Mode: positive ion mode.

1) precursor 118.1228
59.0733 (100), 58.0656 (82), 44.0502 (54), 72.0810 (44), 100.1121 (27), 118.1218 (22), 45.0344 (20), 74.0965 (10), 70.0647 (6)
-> Likely N,N-Diethylethanolamine, CCN(CC)CCO (C6H15NO, [M+H]+). Class: Organonitrogen compounds. Retention time: 2866 s.
Possible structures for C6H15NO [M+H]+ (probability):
  N,N-Diethylethanolamine, CCN(CC)CCO 80%
  none of these 20%
Fragment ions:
  44.0502 C2H6N+ (C4H10O lost)
  45.0344 C2H5O+ (C4H11N lost)
  58.0656 C3H8N+ (C3H8O lost)
  70.0647 C4H8N+ (C2H8O lost)
  72.0810 C4H10N+ (C2H6O lost)
  74.0965 C4H12N+ (C2H4O lost)
  100.1121 C6H14N+ (H2O lost)
  118.1218 precursor

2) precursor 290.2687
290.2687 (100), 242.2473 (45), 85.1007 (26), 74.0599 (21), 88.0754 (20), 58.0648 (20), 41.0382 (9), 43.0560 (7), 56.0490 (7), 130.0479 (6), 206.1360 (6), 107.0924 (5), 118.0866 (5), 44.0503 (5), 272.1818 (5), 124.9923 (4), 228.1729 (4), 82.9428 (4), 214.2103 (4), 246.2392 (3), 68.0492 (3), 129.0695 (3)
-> Tentative composition C16H36NO3+. Retention time: 2867 s.
Possible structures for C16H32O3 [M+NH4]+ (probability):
  16-hydroxypalmitic acid, O=C(O)CCCCCCCCCCCCCCCO 7%
  hydroxyhexadecanoate, CCCCCCCCCCCCCCC(O)C(=O)O 4%
  none of these 89%
Fragment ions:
  41.0382 C3H5+
  44.0503 C2H6N+
  56.0490 C3H6N+
  58.0648 C3H8N+
  68.0492 C4H6N+
  74.0599 C3H8NO+
  85.1007 C6H13+
  88.0754 C4H10NO+
  118.0866 C5H12NO2+
  242.2473 C15H32NO+ (CH4O2 lost)
  290.2687 precursor

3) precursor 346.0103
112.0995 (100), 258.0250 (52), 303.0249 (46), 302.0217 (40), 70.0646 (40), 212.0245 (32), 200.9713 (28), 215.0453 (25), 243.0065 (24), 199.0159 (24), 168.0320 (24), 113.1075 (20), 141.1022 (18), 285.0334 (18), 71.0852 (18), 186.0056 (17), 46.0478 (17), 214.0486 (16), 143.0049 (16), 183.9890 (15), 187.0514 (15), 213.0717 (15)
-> Low-mass fragments fit 141.1022 C7H13N2O+, 113.1075 C6H13N2+, 71.0852 C5H11+, 70.0646 C4H8N+. Often a marker: 70.0646 (proline immonium); isomers are possible. Retention time: 2887 s.

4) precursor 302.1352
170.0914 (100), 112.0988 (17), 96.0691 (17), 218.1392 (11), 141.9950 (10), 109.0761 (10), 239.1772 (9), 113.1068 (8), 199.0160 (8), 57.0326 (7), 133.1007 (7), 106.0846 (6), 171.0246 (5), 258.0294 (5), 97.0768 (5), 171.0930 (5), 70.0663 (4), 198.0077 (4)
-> Tentative composition C12H20N3O6+. This scan alone may not settle the call. Retention time: 2865 s.
Possible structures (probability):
  C[n+]1cc(CC(N)C(=O)O)n(C2OC(CO)C(O)C2O)c1 as [M]+ 9%
  Cn1cncc1CC(NC1OC(CO)C(O)C1O)C(=O)O as [M+H]+ (in silico) 7%
  none of these 84%
Fragment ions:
  57.0326 C3H5O+
  97.0768 C5H9N2+
  109.0761 C6H9N2+
  113.1068 C6H13N2+
  133.1007 C10H13+
  170.0914 C7H12N3O2+
  218.1392 C10H20NO4+ (C2N2O2 lost)

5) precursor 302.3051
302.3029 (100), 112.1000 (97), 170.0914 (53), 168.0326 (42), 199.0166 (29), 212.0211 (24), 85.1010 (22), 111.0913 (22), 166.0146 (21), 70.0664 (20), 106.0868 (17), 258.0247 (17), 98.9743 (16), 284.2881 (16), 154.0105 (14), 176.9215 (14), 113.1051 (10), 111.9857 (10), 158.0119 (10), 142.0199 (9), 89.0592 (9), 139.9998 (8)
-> Low-mass fragments fit 106.0868 C4H12NO2+, 89.0592 C4H9O2+, 85.1010 C6H13+. Retention time: 2884 s.

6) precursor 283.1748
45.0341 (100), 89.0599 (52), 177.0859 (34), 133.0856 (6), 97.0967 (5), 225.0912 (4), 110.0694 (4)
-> Likely Hexaethylene glycol, OCCOCCOCCOCCOCCOCCO (C12H26O7, [M+H]+). Class: Organooxygen compounds. This scan alone may not settle the call. Retention time: 2880 s.
Possible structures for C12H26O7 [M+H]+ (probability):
  Hexaethylene glycol, OCCOCCOCCOCCOCCOCCO 74%
  none of these 26%
Fragment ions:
  45.0341 C2H5O+
  89.0599 C4H9O2+ (piece *CCOCCO)
  133.0856 C6H13O3+ (piece *CCOCCOCCO)

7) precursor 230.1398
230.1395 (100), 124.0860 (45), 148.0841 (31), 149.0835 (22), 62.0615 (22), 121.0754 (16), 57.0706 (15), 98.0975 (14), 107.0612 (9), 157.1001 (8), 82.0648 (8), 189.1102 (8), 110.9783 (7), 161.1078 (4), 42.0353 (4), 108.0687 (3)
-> Composition C12H16N5+; not identified further. This scan alone may not settle the call. Retention time: 2877 s.

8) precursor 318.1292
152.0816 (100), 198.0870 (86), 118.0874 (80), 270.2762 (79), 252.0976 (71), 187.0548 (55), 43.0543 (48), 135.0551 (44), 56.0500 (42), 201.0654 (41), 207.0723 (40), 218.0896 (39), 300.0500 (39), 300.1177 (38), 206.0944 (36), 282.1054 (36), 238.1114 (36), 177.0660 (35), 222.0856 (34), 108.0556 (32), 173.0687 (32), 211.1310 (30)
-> Tentative composition C12H20N3O7+. This scan alone may not settle the call. Retention time: 2881 s.
Possible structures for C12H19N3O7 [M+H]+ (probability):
  <small>D</small>-Fructose-<small>L</small>-histidine, O=C(O)C(Cc1cnc[nH]1)NCC(=O)C(O)C(O)C(O)CO 10%
  N#CNC(O)C1C2OC3(O)CC(C(O)C1(N)C3O)C2(O)CO 3%
  NC(Cc1cnc[nH]1)C(=O)C(O)C(=O)C(O)C(O)C(O)CO 3%
  none of these 84%
Fragment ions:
  43.0543 C3H7+
  56.0500 C3H6N+
  108.0556 C5H6N3+
  135.0551 C7H7N2O+
  152.0816 C7H10N3O+
  177.0660 C9H9N2O2+
  198.0870 C8H12N3O3+
  201.0654 C11H9N2O2+
  211.1310 C10H17N3O2+•
  252.0976 C11H14N3O4+ (CH6O3 lost)
  300.1177 C12H18N3O6+ (H2O lost)

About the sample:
Organism or sample type: Homo sapiens
Acquired on: 6545 Q-TOF LC/MS
Study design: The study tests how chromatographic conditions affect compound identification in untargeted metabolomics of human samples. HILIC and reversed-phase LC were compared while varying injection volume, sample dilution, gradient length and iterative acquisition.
Run details: dose: 10 uL injection
Dataset: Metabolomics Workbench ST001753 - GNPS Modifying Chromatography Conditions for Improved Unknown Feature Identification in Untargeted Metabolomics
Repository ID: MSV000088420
